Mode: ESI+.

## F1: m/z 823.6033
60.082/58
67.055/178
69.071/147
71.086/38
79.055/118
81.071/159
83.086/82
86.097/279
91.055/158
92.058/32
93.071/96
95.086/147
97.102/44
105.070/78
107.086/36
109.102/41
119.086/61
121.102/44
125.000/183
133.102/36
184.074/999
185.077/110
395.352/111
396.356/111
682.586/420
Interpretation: Ion formula probably C47H85NO8P+. What was isolated is the M+1 isotope of that ion. (p = 0.84). Observed at 393 s. Energy setting: 40.

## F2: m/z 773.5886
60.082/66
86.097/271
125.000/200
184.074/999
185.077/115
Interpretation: Ion formula probably C43H83NO8P+. The spectrum may be mixed. Observed at 393 s. Energy setting: 40.

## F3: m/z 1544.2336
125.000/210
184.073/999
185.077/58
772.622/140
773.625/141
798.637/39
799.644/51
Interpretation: Lipid PC O-36:2 (C44H86NO7P, [2M+H]+); chains and positions are not fixed. Another ion of the same compound would help confirm this. (p = 0.92). Observed at 394 s. Energy setting: 40.
Annotated peaks: m/z 184.073 C5H15NO4P+ | m/z 125.000 C2H6O4P+

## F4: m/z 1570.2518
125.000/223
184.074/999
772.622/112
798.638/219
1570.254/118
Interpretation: Likely the lipid PC O-36:1 (C44H88NO7P, [2M+Na]+). Another ion of the same compound would help confirm this. (p = 0.75). Observed at 394 s. Energy setting: 40.

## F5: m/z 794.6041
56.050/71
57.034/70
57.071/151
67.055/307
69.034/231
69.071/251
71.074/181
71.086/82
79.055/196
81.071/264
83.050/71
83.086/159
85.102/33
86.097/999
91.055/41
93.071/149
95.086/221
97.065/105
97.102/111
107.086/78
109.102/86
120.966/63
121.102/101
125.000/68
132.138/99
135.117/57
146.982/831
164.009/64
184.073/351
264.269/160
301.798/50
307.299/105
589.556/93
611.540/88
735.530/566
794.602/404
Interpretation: A weak lead: PC O-36:2, C44H86NO7P, [M+Na]+. (p = 0.56). Observed at 395 s. Energy setting: 40.
Annotated peaks: m/z 794.602 C44H86NNaO7P+ precursor | m/z 611.540 C39H72NaO3+ (C5H14NO4P lost) | m/z 589.556 C37H74NaO3+ | m/z 307.299 C19H40NaO+ | m/z 264.269 C16H35NNa+ | m/z 164.009 C2H8NNaO4P+ | m/z 146.982 C2H5NaO4P+ | m/z 135.117 C10H15+ | m/z 132.138 C7H18NO+ | m/z 121.102 C9H13+ | m/z 109.102 C8H13+ | m/z 107.086 C8H11+ | m/z 97.102 C7H13+ | m/z 97.065 C6H9O+ | m/z 95.086 C7H11+ | m/z 93.071 C7H9+ | m/z 91.055 C7H7+ | m/z 86.097 C5H12N+ | m/z 83.086 C6H11+ | m/z 83.050 C5H7O+ | m/z 81.071 C6H9+ | m/z 79.055 C6H7+ | m/z 71.086 C5H11+ | m/z 69.071 C5H9+ | m/z 69.034 C4H5O+ | m/z 67.055 C5H7+ | m/z 57.071 C4H9+ | m/z 57.034 C3H5O+ | m/z 56.050 C3H6N+

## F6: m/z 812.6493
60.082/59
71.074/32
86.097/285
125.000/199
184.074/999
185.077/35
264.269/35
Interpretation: Ion formula probably C47H91NO7P+. (p = 0.83). Observed at 395 s. Energy setting: 40.
Annotated peaks: m/z 184.074 C5H15NO4P+ | m/z 125.000 C2H6O4P+ | m/z 86.097 C5H12N+ | m/z 60.082 C3H10N+

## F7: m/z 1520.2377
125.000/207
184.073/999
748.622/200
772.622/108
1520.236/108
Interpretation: Likely the lipid PC O-35:1 (C43H86NO7P, [2M+H]+). Another ion of the same compound would help confirm this. (p = 0.81). Observed at 395 s. Energy setting: 40.
Annotated peaks: m/z 1520.236 C86H173N2O14P2+ precursor | m/z 184.073 C5H15NO4P+ | m/z 125.000 C2H6O4P+

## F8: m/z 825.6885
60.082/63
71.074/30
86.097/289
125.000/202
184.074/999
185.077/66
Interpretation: Small ions: 86.097 C5H12N+, 60.082 C3H10N+. The spectrum may be mixed. Observed at 397 s. Energy setting: 40.

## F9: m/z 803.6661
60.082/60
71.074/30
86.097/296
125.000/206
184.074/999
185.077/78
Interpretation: Small ions: 86.097 C5H12N+, 60.082 C3H10N+. The spectrum may be mixed. Observed at 397 s. Energy setting: 40.

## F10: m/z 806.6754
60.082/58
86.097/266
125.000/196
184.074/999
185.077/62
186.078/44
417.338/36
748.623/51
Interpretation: Small ions: 86.097 C5H12N+, 60.082 C3H10N+. Observed at 397 s. Energy setting: 40.

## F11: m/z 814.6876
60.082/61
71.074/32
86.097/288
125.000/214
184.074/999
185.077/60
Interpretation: Lipid SM 42:2;O2 (C47H93N2O6P, [M+H]+); chains and positions are not fixed. What was isolated is the M+1 isotope of that ion. (p = 0.93) The spectrum may be mixed. Observed at 398 s. Energy setting: 40.

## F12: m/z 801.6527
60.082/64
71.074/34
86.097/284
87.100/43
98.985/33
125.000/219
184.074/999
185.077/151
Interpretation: Small ions: 86.097 C5H12N+, 60.082 C3H10N+. Observed at 399 s. Energy setting: 40.

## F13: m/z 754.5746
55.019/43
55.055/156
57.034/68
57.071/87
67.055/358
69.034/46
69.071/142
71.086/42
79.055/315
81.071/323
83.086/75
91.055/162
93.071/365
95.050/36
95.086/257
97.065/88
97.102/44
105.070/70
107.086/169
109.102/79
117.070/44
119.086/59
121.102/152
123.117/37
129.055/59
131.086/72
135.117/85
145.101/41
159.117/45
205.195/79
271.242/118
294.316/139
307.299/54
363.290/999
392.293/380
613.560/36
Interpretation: The ion is C43H81NO7P+. (p = 0.99). Observed at 399 s. Energy setting: 40.
Annotated peaks: m/z 145.101 C11H13+ | m/z 135.117 C10H15+ | m/z 131.086 C10H11+ | m/z 129.055 C6H9O3+ | m/z 121.102 C9H13+ | m/z 119.086 C9H11+ | m/z 117.070 C9H9+ | m/z 109.102 C8H13+ | m/z 107.086 C8H11+ | m/z 105.070 C8H9+ | m/z 97.102 C7H13+ | m/z 97.065 C6H9O+ | m/z 95.086 C7H11+ | m/z 93.071 C7H9+ | m/z 91.055 C7H7+ | m/z 83.086 C6H11+ | m/z 81.071 C6H9+ | m/z 79.055 C6H7+ | m/z 71.086 C5H11+ | m/z 69.071 C5H9+ | m/z 69.034 C4H5O+ | m/z 67.055 C5H7+ | m/z 57.071 C4H9+ | m/z 57.034 C3H5O+ | m/z 55.055 C4H7+ | m/z 55.019 C3H3O+

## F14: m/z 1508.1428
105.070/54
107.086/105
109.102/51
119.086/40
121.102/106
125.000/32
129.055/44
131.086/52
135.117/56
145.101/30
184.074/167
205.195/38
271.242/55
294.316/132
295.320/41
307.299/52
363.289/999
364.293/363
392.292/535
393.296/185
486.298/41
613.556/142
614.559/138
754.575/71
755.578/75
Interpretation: The ion is C86H161N2O14P2+. Another ion of the same compound would help confirm this. Observed at 400 s. Energy setting: 40.

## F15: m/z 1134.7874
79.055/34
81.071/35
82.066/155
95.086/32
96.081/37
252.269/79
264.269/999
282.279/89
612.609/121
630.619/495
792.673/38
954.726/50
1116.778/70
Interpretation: Ion formula probably C60H112NO18+. This spectrum alone may not be enough to confirm it. Observed at 401 s. Energy setting: 40.

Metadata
Source: Homo sapiens
MS platform: Thermo Q Exactive HF hybrid Orbitrap
Run details: strain: A549; treatment: mock infection (DMEM only); material: A549 cells; time: 4 days
Study: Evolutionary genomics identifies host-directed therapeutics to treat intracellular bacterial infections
